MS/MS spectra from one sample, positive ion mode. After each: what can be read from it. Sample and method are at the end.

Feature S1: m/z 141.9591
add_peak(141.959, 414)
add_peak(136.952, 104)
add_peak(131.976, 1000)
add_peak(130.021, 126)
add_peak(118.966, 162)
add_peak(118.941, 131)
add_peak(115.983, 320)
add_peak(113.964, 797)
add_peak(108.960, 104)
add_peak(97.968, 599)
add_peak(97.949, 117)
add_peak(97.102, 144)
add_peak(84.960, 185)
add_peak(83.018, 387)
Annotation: Likely inorganic or metal-containing ion. RT 1.4 min.

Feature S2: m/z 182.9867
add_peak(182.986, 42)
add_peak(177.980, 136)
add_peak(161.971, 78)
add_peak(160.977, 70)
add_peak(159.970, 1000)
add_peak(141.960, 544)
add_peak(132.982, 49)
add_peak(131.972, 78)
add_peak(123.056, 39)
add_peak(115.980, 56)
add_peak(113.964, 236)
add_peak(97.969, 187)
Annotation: Likely inorganic or metal-containing ion. RT 0.9 min.

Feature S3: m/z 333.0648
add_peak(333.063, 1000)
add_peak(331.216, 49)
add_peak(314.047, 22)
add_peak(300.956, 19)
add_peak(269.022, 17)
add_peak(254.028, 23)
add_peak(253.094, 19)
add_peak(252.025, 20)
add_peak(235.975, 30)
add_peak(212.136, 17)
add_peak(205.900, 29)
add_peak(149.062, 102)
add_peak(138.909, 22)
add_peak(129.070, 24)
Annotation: Composition C12H14N4NaO4S+; not identified further. This ion alone may not settle the call. RT 2.4 min.

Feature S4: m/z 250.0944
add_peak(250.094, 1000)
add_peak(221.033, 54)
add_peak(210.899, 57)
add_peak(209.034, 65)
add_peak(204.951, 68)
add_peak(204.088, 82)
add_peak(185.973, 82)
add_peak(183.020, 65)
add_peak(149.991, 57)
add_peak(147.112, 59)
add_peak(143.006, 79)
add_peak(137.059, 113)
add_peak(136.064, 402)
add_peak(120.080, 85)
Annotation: Ion C10H12N5O3+, likely [M+H]+ of C10H11N5O3; structure open. A better scan would help confirm this. RT 1.5 min.
Candidates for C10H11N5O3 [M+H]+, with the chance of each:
Nc1ncnc2c1ncn2C1OC(CO)C=C1O: 9%
Nc1ncnc2c1ncn2C1C=C(O)C(CO)O1 (in silico): 5%
Nc1ncnc2c1ncn2C1OC(CO)C2OC21: 3%
something else: 83%
Fragment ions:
120.080 C8H10N+
204.088 C9H10N5O+
250.094 precursor

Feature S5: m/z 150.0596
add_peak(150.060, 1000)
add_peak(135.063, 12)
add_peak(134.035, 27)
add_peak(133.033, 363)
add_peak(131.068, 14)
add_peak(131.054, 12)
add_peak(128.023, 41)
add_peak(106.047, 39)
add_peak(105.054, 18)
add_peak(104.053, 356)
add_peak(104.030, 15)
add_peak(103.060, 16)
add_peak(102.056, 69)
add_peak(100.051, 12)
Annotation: Likely Methionine, CSCCC(N)C(=O)O (C5H11NO2S, [M+H]+). Class: Carboxylic acids and derivatives. A better scan would help confirm this. RT 0.4 min.
Candidates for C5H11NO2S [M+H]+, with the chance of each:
Methionine, CSCCC(N)C(=O)O: 79%
something else: 21%
Fragment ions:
102.056 C4H8NO2+
104.053 C4H10NS+
133.033 C5H9O2S+
150.060 precursor

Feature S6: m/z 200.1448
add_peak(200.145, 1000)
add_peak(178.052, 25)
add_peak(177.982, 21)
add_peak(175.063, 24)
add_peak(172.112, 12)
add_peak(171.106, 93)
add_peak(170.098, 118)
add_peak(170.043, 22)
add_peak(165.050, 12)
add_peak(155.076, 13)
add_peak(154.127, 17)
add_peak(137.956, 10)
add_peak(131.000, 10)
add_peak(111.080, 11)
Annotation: Ion C14H18N+, likely [M+H]+ of C14H17N; structure open. RT 2.2 min.
Candidates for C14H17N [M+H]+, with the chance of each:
2,4-dimethyl-8-propylquinoline, CCCc1cccc2c(C)cc(C)nc12: 5%
2,3-dimethyl-8-propylquinoline, CCCc1cccc2cc(C)c(C)nc12: 4%
2-ethyl-3,6,7-trimethylquinoline, CCc1nc2cc(C)c(C)cc2cc1C: 3%
something else: 88%
Fragment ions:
170.098 C12H12N+
200.145 precursor

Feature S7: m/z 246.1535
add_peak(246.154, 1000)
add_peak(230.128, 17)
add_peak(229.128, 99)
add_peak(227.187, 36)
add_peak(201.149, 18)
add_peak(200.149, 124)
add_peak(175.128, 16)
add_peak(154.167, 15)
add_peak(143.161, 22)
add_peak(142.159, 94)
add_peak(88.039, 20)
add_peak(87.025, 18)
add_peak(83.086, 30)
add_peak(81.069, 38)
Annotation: Ion C12H24NO2S+, likely [M+H]+ of C12H23NO2S; structure open. RT 2.7 min.
Fragment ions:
83.086 C6H11+
88.039 C3H6NO2+
142.159 C9H20N+
200.149 C11H22NS+
229.128 C12H21O2S+
246.154 precursor

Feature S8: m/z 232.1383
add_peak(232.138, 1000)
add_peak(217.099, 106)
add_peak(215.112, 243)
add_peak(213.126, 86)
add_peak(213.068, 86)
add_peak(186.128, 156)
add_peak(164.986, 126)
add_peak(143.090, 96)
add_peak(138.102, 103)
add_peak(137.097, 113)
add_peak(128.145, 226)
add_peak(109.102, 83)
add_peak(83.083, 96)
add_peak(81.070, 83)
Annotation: Neutral losses: NH3 to 215.112. Fragments with one fitting formula: 109.102 C8H13+, 81.070 C6H9+. RT 2.5 min.

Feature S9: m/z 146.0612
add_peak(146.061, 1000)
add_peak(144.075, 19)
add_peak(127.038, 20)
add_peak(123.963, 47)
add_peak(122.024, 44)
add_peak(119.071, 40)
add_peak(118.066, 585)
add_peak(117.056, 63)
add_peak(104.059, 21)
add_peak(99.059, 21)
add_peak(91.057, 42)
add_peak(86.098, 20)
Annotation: Composition C9H8NO+; not identified further. Class: Indoles and derivatives. A better scan would help confirm this. RT 1.6 min.
Fragment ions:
118.066 C8H8N+
146.061 precursor

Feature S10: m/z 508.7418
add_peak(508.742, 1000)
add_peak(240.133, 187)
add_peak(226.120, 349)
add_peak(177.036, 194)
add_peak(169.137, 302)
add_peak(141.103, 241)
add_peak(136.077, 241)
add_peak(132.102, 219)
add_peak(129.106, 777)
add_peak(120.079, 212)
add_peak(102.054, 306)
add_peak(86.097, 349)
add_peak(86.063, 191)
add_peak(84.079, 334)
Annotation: Fragments with one fitting formula: 86.097 C5H12N+. RT 1.9 min.

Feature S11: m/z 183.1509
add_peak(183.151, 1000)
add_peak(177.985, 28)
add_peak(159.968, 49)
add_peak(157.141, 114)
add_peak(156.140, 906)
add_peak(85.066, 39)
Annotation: Ion C10H19N2O+, likely [M+H]+ of C10H18N2O; structure open. A better scan would help confirm this. RT 2.4 min.
Fragment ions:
85.066 C5H9O+
156.140 C9H18NO+
183.151 precursor

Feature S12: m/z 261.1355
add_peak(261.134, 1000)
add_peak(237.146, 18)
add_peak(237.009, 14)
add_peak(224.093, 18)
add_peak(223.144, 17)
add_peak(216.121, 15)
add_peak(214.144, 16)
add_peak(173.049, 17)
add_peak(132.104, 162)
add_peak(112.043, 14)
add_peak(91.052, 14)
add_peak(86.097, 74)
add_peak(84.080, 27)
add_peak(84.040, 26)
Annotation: Ranked ion formulas (unconfirmed): C13H17N4O2+ 0.12. Fragments with one fitting formula: 132.104 C6H14NO2+, 86.097 C5H12N+, 84.080 C5H10N+. RT 1.7 min.

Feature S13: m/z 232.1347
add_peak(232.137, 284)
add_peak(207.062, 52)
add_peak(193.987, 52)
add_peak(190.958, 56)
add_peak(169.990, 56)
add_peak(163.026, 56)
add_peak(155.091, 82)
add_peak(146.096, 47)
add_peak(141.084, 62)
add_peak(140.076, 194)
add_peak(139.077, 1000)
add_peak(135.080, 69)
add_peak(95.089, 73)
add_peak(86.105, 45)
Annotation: Ion formula probably C14H18NO2+. Class: Benzene and substituted derivatives. RT 2.7 min.
Fragment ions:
135.080 C9H11O+
139.077 C8H11O2+
146.096 C10H12N+
232.137 precursor

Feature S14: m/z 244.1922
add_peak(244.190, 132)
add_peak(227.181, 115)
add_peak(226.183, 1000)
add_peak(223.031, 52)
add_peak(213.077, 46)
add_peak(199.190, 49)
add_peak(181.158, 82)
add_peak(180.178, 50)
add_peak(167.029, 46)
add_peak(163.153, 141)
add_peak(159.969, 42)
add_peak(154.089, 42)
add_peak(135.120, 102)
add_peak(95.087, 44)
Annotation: Ion C13H26NO3+, likely [M+H]+ of C13H25NO3; structure open. A better scan would help confirm this. RT 2.6 min.
Candidates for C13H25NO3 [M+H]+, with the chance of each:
N-Undecanoylglycine, CCCCCCCCCCC(=O)NCC(=O)O: 11%
something else: 89%
Fragment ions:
95.087 C7H11+
226.183 C13H24NO2+
244.190 precursor

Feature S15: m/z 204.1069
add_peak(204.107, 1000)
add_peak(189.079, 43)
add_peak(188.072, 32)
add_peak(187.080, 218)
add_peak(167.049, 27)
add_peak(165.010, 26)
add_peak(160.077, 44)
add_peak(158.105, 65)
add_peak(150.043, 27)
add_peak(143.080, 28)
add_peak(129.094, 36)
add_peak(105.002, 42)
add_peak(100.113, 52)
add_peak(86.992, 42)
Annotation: Composition C9H18NO2S+; not identified further. A better scan would help confirm this. RT 2.1 min.

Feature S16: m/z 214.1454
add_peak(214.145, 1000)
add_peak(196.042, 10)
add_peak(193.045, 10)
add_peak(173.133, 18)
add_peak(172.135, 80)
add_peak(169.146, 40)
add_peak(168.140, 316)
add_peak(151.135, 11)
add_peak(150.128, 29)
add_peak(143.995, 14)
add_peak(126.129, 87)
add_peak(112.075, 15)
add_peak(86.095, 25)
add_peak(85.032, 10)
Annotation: Ion C11H20NO3+, likely [M+H]+ of C11H19NO3; structure open. A better scan would help confirm this. RT 2.5 min.
Fragment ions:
126.129 C8H16N+
150.128 C10H16N+
168.140 C10H18NO+
172.135 C9H18NO2+
214.145 precursor

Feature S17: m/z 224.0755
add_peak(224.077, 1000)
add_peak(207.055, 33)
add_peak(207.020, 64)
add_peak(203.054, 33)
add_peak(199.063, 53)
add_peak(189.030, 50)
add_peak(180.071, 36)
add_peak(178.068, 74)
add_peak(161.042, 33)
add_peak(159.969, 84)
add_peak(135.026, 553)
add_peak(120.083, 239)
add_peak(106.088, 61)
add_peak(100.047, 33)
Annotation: [M+H]+ of C11H13NO2S; best candidate, uncertain: 2-benzyl-1,3-thiazolidine-4-carboxylic acid, O=C(O)C1CSC(Cc2ccccc2)N1. Class: Carboxylic acids and derivatives. A better scan would help confirm this. RT 1.9 min.
Candidates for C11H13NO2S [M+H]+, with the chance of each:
2-benzyl-1,3-thiazolidine-4-carboxylic acid, O=C(O)C1CSC(Cc2ccccc2)N1: 60%
2-(4-methylphenyl)-1,3-thiazolidine-4-carboxylic acid, Cc1ccc(C2NC(C(=O)O)CS2)cc1: 4%
something else: 36%
Fragment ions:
120.083 C8H10N+
135.026 C8H7S+
161.042 C10H9S+
178.068 C10H12NS+
224.077 precursor

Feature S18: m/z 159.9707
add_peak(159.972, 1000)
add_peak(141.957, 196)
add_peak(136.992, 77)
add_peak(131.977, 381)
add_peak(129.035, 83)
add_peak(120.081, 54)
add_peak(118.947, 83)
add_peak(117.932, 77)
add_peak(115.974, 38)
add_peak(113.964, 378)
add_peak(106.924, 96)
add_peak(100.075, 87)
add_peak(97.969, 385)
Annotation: Likely inorganic or metal-containing ion. RT 0.6 min.

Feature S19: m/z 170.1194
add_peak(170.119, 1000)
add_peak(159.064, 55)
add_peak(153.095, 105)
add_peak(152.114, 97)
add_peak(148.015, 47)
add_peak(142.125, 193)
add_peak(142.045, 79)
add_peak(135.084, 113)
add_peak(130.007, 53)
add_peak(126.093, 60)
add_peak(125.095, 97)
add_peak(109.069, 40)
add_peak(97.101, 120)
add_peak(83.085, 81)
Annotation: Ion formula probably C9H16NO2+. A better scan would help confirm this. RT 2.0 min.

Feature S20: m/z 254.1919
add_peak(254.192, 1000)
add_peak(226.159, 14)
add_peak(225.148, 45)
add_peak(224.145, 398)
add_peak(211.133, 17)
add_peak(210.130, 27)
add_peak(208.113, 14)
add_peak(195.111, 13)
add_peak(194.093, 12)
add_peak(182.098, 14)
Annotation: Ion formula probably C18H24N+. A better scan would help confirm this. RT 2.5 min.
Fragment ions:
210.130 C15H16N+
224.145 C16H18N+
254.192 precursor

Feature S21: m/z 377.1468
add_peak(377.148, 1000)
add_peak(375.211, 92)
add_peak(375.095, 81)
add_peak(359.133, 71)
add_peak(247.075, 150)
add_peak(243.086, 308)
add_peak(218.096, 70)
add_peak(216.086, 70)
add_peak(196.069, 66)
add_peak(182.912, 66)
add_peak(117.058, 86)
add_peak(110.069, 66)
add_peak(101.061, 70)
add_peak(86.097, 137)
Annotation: [M+H]+ of C17H20N4O6; best candidate, uncertain: Riboflavin, Cc1cc2nc3c(=O)[nH]c(=O)nc-3n(CC(O)C(O)C(O)CO)c2cc1C. Class: Pteridines and derivatives. RT 1.9 min.
Candidates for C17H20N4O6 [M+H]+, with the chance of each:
Riboflavin, Cc1cc2nc3c(=O)[nH]c(=O)nc-3n(CC(O)C(O)C(O)CO)c2cc1C: 58%
Cc1ccc2c(nc3c(=O)[nH]c(=O)nc-3n2CC(O)C(O)C(O)CO)c1C: 9%
something else: 33%
Fragment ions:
86.097 C5H12N+
101.061 C5H9O2+
377.148 precursor

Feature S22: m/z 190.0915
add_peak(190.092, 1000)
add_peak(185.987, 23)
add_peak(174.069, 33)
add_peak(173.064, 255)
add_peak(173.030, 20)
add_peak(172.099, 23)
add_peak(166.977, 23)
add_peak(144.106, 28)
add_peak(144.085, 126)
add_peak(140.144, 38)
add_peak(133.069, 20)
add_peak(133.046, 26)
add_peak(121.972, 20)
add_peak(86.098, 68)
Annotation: Ion C8H16NO2S+, likely [M+H]+ of C8H15NO2S; structure open. A better scan would help confirm this. RT 1.8 min.
Fragment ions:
86.098 C5H12N+
133.069 C6H13OS+
144.085 C7H14NS+
173.064 C8H13O2S+
190.092 precursor

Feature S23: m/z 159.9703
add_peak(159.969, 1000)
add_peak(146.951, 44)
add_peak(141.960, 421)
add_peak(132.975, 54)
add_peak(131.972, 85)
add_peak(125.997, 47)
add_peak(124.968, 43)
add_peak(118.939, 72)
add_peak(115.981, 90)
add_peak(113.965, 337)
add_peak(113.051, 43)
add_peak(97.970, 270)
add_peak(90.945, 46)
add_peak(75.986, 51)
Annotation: Likely inorganic or metal-containing ion. RT 1.1 min.

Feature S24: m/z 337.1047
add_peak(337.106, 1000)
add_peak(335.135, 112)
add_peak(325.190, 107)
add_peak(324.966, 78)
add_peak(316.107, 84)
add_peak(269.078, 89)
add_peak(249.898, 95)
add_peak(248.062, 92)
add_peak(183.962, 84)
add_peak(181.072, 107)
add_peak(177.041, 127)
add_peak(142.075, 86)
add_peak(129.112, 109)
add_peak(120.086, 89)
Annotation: Ion formula probably C15H22KO6+. This ion alone may not settle the call. RT 2.1 min.

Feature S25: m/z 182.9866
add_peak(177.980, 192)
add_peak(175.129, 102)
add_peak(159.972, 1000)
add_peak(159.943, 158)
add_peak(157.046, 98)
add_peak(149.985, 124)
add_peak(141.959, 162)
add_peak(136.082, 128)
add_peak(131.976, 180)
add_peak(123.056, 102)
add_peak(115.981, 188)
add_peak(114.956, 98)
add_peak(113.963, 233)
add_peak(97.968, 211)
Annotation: Likely inorganic or metal-containing ion. RT 2.1 min.

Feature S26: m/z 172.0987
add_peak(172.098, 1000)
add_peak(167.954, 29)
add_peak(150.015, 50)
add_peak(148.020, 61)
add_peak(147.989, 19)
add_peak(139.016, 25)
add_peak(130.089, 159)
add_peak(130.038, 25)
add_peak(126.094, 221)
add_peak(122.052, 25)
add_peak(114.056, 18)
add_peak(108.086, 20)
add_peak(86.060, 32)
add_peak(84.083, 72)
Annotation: Ion formula probably C8H14NO3+. A better scan would help confirm this. RT 1.9 min.

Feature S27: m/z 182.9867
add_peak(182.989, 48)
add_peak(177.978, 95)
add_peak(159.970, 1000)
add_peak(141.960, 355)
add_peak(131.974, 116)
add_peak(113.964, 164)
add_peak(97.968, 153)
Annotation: Likely inorganic or metal-containing ion. RT 1.5 min.

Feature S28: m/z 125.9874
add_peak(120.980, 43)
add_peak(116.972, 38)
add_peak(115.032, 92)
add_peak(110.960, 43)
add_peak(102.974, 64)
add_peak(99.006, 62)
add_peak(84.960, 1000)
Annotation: Likely inorganic or metal-containing ion. RT 1.0 min.

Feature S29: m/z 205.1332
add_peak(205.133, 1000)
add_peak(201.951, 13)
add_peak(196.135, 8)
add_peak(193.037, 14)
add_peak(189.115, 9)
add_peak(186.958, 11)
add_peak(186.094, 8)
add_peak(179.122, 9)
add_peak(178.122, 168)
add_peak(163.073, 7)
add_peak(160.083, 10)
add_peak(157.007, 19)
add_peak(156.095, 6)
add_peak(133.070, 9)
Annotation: Ion C10H18N2NaO+, likely [M+Na]+ of C10H18N2O; structure open. This ion alone may not settle the call. RT 2.4 min.
Fragment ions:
178.122 C9H17NNaO+
205.133 precursor

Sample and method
Species: Mus musculus
Instrument: Bruker impact HD (Q-TOF)
Preparation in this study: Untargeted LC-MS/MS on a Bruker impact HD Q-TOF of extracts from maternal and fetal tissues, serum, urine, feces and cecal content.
Material: fetal brain
Time: embryonic day 17.5
Title: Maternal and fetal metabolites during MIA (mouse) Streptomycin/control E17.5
